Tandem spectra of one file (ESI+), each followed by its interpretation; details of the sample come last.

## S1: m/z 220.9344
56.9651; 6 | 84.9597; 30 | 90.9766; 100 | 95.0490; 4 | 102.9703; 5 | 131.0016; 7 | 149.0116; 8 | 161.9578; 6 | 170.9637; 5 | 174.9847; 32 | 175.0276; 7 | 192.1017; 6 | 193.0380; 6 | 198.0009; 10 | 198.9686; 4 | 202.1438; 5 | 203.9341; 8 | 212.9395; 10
Likely inorganic or metal-containing ion. Elutes at 107 s.

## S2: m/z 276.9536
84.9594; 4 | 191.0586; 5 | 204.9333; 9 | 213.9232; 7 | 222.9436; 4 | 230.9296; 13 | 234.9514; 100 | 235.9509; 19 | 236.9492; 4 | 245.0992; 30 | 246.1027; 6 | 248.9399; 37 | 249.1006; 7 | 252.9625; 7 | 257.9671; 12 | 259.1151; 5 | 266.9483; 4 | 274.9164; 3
Likely inorganic or metal-containing ion. Elutes at 105 s.

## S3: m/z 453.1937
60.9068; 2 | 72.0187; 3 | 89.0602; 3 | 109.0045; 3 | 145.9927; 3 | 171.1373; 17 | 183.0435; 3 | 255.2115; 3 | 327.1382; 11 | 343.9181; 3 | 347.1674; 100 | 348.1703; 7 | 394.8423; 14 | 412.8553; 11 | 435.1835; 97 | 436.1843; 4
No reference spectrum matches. Formula candidates: C26H30ClN2O3+ 0.14. Mass differences fit H2O to 435.1835. Elutes at 105 s.

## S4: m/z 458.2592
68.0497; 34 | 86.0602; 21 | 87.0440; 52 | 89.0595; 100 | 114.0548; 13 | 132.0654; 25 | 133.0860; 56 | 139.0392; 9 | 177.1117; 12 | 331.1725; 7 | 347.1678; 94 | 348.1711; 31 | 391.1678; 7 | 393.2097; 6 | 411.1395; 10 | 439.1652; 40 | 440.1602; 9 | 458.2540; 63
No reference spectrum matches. No formula scored well. Small ions: 139.0392 C7H7O3+, 132.0654 C5H10NO3+, 114.0548 C5H8NO2+, 89.0595 C4H9O2+, 87.0440 C4H7O2+, 86.0602 C4H8NO+, 68.0497 C4H6N+. Elutes at 107 s.

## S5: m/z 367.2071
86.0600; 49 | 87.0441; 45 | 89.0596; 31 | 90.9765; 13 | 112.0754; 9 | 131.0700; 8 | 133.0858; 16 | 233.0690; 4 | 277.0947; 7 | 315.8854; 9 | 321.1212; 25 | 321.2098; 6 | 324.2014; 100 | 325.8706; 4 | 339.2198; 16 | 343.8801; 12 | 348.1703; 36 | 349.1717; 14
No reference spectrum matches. Formula candidates: C15H31N2O8+ 0.15. Mass differences fit HNCO to 324.2014. Small ions: 131.0700 C6H11O3+, 89.0596 C4H9O2+, 87.0441 C4H7O2+, 86.0600 C4H8NO+. Elutes at 106 s.

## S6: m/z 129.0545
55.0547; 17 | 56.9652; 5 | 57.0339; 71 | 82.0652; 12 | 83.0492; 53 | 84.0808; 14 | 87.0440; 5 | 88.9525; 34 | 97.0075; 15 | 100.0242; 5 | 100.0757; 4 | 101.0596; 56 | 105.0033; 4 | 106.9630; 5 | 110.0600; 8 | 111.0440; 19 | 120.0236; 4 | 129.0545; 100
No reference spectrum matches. No formula scored well. Mass differences fit H2O to 111.0440, CO to 101.0596, CH2O2 to 83.0492, C2H2O3 to 55.0547. Small ions: 111.0440 C6H7O2+, 101.0596 C5H9O2+, 87.0440 C4H7O2+, 83.0492 C5H7O+, 57.0339 C3H5O+, 55.0547 C4H7+. Elutes at 106 s.

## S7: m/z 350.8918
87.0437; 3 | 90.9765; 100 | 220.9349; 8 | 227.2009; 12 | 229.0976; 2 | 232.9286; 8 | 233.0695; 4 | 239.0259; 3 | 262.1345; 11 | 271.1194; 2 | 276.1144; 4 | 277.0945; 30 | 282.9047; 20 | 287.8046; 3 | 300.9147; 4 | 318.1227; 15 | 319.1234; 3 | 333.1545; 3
Likely inorganic or metal-containing ion. A better scan would help confirm this. Elutes at 107 s.

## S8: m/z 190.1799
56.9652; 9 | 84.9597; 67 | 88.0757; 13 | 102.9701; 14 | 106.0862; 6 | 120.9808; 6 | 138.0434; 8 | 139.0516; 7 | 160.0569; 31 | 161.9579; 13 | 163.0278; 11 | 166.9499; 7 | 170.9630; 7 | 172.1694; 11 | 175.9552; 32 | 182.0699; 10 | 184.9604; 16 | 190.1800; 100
C10H24NO2+; most likely C10H20O2 as [M+NH4]+. No structure assigned. Much of the strong signal is not assigned to this ion. Elutes at 106 s.

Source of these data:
Organism or sample type: Homo sapiens
Mass spectrometer: Q Exactive
Study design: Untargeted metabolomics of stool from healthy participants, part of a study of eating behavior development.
Material: stool
Extract: ethanol-water (9:1)
Method: C18 RP-UHPLC, Q Exactive, positive mode
Clinical group: healthy
Project: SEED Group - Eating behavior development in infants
